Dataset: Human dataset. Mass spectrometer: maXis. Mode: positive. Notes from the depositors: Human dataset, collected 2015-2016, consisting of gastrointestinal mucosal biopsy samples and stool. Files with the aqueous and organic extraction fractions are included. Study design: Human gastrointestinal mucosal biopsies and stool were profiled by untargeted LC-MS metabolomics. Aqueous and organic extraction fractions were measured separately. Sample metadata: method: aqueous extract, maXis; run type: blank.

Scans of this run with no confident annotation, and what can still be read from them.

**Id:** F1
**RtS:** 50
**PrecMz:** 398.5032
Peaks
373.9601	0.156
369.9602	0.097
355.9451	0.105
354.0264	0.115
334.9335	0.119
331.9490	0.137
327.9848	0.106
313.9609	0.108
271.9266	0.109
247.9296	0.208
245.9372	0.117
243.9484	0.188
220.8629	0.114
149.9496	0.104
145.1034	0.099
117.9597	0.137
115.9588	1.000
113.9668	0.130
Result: Reads as inorganic or metal-containing ion. This scan alone may not settle the call. Estimated probability 0.78.

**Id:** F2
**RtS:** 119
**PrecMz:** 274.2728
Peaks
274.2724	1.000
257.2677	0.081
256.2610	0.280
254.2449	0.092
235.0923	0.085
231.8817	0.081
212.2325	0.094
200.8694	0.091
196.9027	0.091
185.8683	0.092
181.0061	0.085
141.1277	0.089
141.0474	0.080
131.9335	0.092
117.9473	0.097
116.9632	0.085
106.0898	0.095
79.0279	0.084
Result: Best ion formula, uncertain: C16H36NO2+.

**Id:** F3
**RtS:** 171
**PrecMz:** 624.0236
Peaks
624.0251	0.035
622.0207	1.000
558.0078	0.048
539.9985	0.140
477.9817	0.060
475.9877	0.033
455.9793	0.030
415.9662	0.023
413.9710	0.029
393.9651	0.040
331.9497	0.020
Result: Reads as inorganic or metal-containing ion. This scan alone may not settle the call. Estimated probability 0.78.

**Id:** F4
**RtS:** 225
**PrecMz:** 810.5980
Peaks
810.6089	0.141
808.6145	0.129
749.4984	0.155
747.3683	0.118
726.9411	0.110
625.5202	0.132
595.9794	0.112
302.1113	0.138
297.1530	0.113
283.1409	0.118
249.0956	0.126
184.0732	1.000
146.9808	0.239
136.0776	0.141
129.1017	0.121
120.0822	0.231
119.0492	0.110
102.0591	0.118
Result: Likely the lipid PC 38:4 (C46H84NO8P, [M+H]+).

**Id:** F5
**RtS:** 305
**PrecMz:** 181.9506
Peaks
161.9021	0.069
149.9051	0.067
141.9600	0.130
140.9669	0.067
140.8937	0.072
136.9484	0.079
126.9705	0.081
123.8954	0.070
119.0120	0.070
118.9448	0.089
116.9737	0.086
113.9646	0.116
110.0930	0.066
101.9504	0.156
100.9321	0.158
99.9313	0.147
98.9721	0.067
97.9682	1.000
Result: Reads as inorganic or metal-containing ion. Estimated probability 0.80.

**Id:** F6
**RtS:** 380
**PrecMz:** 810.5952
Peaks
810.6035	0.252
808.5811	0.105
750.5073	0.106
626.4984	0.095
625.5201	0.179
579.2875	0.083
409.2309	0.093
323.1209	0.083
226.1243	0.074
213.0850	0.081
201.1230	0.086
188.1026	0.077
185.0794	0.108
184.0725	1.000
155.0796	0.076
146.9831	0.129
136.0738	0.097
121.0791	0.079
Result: Likely the lipid PC 38:4 (C46H84NO8P, [M+H]+). Estimated probability 0.74.

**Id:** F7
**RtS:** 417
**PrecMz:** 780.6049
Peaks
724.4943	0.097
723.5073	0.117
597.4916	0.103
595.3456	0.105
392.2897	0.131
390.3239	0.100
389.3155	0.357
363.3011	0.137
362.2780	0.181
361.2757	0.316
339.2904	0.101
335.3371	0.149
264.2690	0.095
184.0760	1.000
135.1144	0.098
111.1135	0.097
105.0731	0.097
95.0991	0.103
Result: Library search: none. No confident formula.

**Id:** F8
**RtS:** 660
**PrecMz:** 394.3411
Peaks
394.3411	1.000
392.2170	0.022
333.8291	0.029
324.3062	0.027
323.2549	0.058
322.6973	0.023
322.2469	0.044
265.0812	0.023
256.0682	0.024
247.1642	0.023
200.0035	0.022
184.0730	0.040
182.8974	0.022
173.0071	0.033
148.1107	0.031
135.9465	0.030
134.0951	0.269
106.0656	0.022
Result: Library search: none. Formula candidates: C23H44N3O2+ 0.13. Low-mass fragments fit 106.0656 C7H8N+.

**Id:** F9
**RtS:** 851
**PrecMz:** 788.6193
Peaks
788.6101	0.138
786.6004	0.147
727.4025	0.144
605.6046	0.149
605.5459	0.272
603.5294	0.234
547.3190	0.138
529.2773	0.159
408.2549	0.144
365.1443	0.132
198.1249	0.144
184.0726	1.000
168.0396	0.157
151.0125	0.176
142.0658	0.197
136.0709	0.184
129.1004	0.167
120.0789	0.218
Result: Best ion formula, uncertain: C44H87NO8P+. This scan alone may not settle the call.
